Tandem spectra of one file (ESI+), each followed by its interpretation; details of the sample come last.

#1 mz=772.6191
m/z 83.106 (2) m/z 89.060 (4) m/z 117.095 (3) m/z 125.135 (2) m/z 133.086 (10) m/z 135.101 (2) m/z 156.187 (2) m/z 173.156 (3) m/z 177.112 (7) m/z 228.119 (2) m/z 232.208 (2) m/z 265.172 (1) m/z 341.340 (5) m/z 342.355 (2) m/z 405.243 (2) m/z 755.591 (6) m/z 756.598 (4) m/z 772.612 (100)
Ion formula probably C40H86NO12+. A better scan would help confirm this. Confidence 0.73. Observed at 508 s.
Annotated peaks: 772.612: C40H86NO12+ (precursor) | 755.591: C40H83O12+ | 341.340: C22H45O2+ | 232.208: C16H26N+ | 177.112: C8H17O4+ | 135.101: C6H15O3+ | 133.086: C6H13O3+ | 89.060: C4H9O2+

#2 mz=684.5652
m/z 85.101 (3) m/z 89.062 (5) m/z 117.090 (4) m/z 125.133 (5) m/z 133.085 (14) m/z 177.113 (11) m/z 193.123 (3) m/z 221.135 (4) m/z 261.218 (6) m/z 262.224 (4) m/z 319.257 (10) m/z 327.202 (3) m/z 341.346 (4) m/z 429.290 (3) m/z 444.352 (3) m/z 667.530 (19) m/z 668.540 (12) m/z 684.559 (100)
Ion formula probably C36H78NO10+. Another ion of the same compound would help confirm this. Observed at 510 s.

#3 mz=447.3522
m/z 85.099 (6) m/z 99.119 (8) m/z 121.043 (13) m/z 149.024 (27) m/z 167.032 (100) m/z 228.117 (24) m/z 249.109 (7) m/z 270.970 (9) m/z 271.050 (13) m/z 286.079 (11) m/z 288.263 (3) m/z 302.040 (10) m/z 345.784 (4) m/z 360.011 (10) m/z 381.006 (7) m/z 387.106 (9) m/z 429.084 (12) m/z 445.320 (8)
Ion formula probably C28H47O4+. A better scan would help confirm this. Confidence 0.79. Observed at 555 s.
Annotated peaks: 249.109: C14H17O4+ | 167.032: C8H7O4+ | 149.024: C8H5O3+ | 85.099: C6H13+

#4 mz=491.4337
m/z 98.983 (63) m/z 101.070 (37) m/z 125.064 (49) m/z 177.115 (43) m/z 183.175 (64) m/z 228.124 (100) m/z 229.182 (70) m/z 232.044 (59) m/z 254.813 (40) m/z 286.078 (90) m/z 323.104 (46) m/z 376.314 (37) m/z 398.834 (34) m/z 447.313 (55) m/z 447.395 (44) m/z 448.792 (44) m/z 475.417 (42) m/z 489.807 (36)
Ion formula probably C28H59O6+. A better scan would help confirm this. Some main peaks are unassigned, so the spectrum may be mixed. Observed at 517 s.

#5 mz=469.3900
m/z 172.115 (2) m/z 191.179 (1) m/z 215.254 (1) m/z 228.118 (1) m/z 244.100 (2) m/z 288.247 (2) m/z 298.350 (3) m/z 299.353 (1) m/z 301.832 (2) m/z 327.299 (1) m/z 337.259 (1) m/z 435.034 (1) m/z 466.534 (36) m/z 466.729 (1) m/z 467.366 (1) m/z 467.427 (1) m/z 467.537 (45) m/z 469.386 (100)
Ion formula probably C26H54NaO5+. Another ion of the same compound would help confirm this. Observed at 518 s.

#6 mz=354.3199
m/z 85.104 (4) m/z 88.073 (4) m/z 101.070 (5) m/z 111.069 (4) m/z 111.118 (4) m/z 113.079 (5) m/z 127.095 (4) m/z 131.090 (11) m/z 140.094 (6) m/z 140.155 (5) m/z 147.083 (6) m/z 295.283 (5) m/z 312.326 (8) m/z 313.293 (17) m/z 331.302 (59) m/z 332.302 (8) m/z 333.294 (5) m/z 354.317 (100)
Small ions: 111.118 C8H15+, 101.070 C4H9N2O+. No confident formula. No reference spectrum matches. Observed at 499 s.

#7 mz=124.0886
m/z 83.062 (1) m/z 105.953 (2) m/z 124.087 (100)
Ion formula probably C6H10N3+. Observed at 554 s.

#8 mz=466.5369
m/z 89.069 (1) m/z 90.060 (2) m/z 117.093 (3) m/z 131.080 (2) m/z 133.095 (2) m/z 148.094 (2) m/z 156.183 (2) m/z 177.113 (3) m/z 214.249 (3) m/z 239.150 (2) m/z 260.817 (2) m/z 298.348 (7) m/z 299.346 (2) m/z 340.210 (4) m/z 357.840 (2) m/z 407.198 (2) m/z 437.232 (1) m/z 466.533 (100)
Small ions: 131.080 C5H11N2O2+, 117.093 C6H13O2+, 89.069 C3H9N2O+. No confident formula. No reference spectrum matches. Observed at 504 s.

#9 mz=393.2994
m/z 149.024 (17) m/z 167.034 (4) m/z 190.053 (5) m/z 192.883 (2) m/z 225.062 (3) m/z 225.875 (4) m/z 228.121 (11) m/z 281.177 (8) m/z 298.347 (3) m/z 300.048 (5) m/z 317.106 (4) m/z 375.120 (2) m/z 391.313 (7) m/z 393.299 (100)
Ion formula probably C22H42NaO4+. Another ion of the same compound would help confirm this. Observed at 505 s.

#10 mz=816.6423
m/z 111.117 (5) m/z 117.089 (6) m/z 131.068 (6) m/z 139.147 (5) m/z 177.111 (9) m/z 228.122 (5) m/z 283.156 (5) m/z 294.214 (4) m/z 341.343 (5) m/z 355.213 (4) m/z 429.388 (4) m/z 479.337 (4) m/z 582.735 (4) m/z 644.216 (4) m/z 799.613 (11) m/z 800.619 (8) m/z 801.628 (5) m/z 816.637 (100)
Ion formula probably C42H90NO13+. A better scan would help confirm this. Observed at 508 s.

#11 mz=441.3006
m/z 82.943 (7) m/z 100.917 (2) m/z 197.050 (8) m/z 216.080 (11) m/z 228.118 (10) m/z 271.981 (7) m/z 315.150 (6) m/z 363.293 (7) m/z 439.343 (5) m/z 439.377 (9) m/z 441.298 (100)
Ion formula probably C26H42NaO4+. Another ion of the same compound would help confirm this. Observed at 529 s.

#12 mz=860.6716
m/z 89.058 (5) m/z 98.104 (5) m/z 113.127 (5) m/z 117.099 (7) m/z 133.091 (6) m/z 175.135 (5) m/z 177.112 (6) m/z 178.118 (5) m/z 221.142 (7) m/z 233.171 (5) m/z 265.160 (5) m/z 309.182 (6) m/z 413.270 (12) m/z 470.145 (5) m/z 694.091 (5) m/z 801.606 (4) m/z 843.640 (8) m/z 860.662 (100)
Losses from the precursor: NH3 to 843.640. Small ions: 89.058 C4H9O2+. Possible markers: 89.058 (polyethylene glycol unit). No confident formula. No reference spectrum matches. Observed at 506 s.

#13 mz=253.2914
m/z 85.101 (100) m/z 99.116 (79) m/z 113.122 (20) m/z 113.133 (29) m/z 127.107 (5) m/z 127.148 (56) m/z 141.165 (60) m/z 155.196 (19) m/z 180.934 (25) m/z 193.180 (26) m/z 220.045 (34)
Ion formula probably C18H37+. Confidence 0.66. Observed at 517 s.
Annotated peaks: 141.165: C10H21+ | 127.148: C9H19+ | 113.133: C8H17+ | 99.116: C7H15+ | 85.101: C6H13+

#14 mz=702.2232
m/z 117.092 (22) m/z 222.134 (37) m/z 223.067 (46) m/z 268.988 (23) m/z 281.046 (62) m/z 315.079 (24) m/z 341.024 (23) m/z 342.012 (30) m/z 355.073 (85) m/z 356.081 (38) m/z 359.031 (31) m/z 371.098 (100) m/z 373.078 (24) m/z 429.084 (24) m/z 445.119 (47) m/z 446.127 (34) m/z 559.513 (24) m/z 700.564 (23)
Ranked ion formulas (unconfirmed): C30H40NO18+ (score 0.42, explains 88%). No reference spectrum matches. Observed at 524 s.

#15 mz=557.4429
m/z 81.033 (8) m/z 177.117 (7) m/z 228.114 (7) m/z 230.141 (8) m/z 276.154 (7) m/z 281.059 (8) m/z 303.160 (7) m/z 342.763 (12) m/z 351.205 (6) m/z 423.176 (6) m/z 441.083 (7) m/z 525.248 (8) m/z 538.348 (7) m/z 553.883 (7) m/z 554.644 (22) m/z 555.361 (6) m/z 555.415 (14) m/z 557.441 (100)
Ion formula probably C30H62NaO7+. Another ion of the same compound would help confirm this. Observed at 517 s.

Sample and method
Instrument: maXis
Preparation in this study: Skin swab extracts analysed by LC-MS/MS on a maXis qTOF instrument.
This injection: run type: pooled QC
Data set: skin swabs
